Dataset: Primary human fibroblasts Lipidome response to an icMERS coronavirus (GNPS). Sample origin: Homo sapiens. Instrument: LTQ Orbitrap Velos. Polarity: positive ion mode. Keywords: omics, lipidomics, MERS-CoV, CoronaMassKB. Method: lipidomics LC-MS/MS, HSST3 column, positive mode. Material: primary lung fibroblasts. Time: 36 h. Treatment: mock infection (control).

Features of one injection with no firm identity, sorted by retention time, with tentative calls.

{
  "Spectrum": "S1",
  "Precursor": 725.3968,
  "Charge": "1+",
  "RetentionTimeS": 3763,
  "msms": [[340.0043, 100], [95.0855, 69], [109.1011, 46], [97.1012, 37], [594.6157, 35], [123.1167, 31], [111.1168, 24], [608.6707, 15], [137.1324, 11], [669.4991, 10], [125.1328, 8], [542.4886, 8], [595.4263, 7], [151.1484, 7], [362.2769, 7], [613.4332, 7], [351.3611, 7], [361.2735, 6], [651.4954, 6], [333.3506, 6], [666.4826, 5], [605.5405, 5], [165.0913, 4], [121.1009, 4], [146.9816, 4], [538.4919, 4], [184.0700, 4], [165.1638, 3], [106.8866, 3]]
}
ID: Fragments with one fitting formula: 151.1484 C11H19+, 137.1324 C10H17+, 125.1328 C9H17+, 123.1167 C9H15+, 111.1168 C8H15+, 109.1011 C8H13+, 97.1012 C7H13+, 95.0855 C7H11+.

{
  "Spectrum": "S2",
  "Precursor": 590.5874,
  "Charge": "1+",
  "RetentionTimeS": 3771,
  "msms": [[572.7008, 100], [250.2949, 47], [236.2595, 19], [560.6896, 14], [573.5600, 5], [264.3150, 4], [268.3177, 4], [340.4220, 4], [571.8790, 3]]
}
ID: Ion formula C39H76NO2+; adduct and structure open. This scan alone may not settle the call. Some main peaks are unassigned, so the spectrum may be mixed.

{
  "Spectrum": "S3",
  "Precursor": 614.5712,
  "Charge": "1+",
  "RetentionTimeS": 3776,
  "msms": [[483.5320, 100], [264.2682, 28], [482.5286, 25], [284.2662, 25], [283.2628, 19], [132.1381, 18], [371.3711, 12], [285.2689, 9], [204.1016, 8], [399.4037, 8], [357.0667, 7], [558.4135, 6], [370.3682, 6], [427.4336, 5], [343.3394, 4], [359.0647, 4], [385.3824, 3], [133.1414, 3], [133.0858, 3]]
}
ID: Ion formula probably C37H76NO5+. This scan alone may not settle the call.

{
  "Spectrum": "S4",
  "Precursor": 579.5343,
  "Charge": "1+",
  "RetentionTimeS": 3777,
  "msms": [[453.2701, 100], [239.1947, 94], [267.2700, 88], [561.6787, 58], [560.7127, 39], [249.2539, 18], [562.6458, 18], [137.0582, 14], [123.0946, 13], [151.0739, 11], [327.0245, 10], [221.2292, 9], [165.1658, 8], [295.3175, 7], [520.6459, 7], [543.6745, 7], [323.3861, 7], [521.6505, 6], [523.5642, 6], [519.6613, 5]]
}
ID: Ion formula C37H71O4+; adduct and structure open. This scan alone may not settle the call.

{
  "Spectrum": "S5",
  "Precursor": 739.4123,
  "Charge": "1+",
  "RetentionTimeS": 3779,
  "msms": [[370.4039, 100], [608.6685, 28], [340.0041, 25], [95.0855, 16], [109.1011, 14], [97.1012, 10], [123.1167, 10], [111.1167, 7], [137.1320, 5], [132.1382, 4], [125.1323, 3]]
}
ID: Fragments with one fitting formula: 137.1320 C10H17+, 123.1167 C9H15+, 111.1167 C8H15+, 109.1011 C8H13+, 97.1012 C7H13+, 95.0855 C7H11+.

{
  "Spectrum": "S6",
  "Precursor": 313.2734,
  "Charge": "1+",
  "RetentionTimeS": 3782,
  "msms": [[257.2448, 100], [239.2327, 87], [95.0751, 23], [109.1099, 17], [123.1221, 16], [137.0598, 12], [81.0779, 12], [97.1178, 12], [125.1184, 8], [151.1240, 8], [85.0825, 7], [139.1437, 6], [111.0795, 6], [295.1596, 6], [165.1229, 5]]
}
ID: Ion formula probably C19H37O3+.

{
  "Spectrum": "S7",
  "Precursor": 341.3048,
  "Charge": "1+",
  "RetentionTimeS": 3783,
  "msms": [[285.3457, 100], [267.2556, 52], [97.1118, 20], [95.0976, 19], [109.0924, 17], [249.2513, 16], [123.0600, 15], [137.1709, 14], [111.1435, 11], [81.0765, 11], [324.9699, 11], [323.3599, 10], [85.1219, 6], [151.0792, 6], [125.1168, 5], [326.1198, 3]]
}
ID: Ion formula probably C21H41O3+. This scan alone may not settle the call.

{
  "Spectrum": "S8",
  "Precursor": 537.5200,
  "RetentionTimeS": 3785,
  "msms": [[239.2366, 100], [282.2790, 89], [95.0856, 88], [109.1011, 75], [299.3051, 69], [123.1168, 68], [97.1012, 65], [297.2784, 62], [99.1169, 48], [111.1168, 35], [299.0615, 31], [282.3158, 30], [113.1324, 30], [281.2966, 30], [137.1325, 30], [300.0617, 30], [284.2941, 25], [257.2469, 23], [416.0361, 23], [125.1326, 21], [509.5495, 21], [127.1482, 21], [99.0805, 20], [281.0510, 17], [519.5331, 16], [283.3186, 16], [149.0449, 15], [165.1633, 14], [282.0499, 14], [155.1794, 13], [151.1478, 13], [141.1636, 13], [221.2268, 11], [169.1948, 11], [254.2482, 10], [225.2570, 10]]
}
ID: Fragments with one fitting formula: 169.1948 C12H25+, 165.1633 C12H21+, 155.1794 C11H23+, 151.1478 C11H19+, 141.1636 C10H21+, 137.1325 C10H17+, 127.1482 C9H19+, 125.1326 C9H17+, 123.1168 C9H15+, 113.1324 C8H17+, 111.1168 C8H15+, 109.1011 C8H13+, 99.1169 C7H15+, 97.1012 C7H13+, 95.0856 C7H11+.

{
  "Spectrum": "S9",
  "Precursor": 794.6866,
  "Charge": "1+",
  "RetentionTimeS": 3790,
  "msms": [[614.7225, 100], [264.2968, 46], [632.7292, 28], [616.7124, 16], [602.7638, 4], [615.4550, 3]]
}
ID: Ion formula C48H92NO7+; adduct and structure open. This scan alone may not settle the call. Some main peaks are unassigned, so the spectrum may be mixed.

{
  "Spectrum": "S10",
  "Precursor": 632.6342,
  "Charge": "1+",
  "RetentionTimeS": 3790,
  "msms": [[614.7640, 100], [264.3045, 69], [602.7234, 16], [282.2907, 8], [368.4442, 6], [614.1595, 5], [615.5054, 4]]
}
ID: Ion formula C42H82NO2+; adduct and structure open. This scan alone may not settle the call. Some main peaks are unassigned, so the spectrum may be mixed.

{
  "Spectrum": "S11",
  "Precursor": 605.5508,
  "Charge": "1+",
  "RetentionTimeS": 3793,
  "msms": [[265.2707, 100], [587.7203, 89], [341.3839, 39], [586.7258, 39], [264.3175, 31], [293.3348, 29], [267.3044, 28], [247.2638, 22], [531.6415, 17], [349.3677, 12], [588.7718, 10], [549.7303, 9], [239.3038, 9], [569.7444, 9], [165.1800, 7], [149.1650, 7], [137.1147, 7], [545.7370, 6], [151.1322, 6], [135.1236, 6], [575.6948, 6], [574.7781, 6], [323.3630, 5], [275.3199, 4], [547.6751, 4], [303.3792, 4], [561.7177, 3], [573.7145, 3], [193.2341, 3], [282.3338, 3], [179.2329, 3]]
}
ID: Ion formula probably C39H73O4+. This scan alone may not settle the call.

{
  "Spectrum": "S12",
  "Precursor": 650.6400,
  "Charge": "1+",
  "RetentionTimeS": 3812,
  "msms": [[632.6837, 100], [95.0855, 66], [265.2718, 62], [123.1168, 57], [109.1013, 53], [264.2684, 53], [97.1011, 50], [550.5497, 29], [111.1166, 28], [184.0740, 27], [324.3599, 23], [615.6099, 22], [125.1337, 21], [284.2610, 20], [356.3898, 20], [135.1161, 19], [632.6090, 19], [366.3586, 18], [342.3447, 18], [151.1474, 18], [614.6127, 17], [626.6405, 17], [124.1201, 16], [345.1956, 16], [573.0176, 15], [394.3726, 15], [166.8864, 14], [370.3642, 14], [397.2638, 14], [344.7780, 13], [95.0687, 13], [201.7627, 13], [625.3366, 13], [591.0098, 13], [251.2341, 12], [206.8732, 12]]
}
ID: Ion formula probably C42H84NO3+. This scan alone may not settle the call.

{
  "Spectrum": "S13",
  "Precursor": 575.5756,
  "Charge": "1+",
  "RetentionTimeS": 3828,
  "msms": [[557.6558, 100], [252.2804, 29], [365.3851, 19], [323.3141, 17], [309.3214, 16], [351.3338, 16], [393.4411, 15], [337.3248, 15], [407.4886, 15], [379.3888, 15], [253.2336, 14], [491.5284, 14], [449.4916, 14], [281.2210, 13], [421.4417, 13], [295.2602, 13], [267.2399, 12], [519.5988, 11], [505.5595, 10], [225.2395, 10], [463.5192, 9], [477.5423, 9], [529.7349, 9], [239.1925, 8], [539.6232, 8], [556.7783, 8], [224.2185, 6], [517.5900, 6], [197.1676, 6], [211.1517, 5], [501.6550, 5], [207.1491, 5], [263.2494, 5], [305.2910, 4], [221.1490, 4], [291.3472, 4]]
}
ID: Ion formula probably C39H75O2+. This ion alone may not settle the call. Some main peaks are unassigned, so the spectrum may be mixed.

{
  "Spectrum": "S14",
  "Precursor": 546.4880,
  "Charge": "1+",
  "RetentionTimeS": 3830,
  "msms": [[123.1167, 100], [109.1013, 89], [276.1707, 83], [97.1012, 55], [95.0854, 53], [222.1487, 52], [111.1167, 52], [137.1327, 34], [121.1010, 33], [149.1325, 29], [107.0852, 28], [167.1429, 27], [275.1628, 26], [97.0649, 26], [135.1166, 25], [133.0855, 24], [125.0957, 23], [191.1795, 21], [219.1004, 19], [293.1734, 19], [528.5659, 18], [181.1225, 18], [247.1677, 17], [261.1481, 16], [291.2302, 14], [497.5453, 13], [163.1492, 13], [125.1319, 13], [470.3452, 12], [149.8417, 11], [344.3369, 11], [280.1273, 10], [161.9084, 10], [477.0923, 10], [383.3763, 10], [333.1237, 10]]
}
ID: Ion formula probably C35H64NO3+. Estimated probability 0.61.
Peak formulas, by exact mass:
- 95.0854 = C7H11+
- 97.0649 = C6H9O+
- 97.1012 = C7H13+
- 107.0852 = C8H11+
- 109.1013 = C8H13+
- 111.1167 = C8H15+
- 121.1010 = C9H13+
- 123.1167 = C9H15+
- 125.0957 = C8H13O+
- 125.1319 = C9H17+
- 135.1166 = C10H15+
- 137.1327 = C10H17+
- 149.1325 = C11H17+
- 163.1492 = C12H19+
- 167.1429 = C11H19O+
- 181.1225 = C11H17O2+
- 191.1795 = C14H23+
- 219.1004 = C13H15O3+
- 222.1487 = C13H20NO2+
- 247.1677 = C16H23O2+
- 261.1481 = C16H21O3+
- 275.1628 = C17H23O3+
- 276.1707 = C17H24O3+•
- 291.2302 = C19H31O2+

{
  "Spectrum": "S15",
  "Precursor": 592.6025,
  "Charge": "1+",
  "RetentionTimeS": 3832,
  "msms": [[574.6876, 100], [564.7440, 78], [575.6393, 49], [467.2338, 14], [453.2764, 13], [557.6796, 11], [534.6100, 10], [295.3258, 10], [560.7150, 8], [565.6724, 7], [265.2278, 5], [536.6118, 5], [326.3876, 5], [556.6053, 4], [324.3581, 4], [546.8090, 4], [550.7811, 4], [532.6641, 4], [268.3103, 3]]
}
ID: Ion formula C39H78NO2+; adduct and structure open. This scan alone may not settle the call.

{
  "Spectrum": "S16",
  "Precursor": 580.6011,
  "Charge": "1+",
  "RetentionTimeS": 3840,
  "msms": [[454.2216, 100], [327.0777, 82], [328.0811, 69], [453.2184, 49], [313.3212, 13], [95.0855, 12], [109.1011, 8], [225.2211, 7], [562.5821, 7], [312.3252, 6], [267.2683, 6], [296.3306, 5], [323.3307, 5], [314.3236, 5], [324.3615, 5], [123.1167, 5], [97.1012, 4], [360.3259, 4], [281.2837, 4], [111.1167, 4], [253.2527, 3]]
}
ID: Ion formula probably C38H78NO2+. This scan alone may not settle the call. Some main peaks are unassigned, so the spectrum may be mixed.
